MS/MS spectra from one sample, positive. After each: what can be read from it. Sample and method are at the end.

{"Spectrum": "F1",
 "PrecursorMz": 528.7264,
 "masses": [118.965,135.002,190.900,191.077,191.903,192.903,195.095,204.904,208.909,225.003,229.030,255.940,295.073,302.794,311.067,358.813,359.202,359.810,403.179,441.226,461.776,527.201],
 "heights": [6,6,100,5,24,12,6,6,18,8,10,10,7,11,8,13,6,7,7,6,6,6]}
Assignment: Reads as inorganic or metal-containing ion. It comes off at 561 s.

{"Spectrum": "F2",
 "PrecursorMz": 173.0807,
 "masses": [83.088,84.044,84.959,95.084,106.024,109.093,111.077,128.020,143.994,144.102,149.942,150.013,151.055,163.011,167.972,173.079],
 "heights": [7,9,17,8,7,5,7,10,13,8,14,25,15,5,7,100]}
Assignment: Tentative composition C8H13O4+. The call may need more than this one scan. It comes off at 43 s.

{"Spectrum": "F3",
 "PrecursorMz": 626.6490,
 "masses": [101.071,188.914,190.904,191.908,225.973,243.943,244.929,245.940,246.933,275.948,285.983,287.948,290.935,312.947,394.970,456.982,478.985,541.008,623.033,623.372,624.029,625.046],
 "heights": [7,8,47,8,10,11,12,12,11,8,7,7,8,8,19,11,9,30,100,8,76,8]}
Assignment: Reads as inorganic or metal-containing ion. It comes off at 552 s.

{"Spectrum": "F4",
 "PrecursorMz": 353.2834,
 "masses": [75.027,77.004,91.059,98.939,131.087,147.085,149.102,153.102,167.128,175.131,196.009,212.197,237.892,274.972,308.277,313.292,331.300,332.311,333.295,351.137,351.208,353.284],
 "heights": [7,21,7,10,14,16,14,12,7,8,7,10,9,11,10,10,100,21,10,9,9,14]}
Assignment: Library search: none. No confident formula. Low-mass fragments fit 153.102 C8H13N2O+. It comes off at 462 s.

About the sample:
Run details: a blank or control run
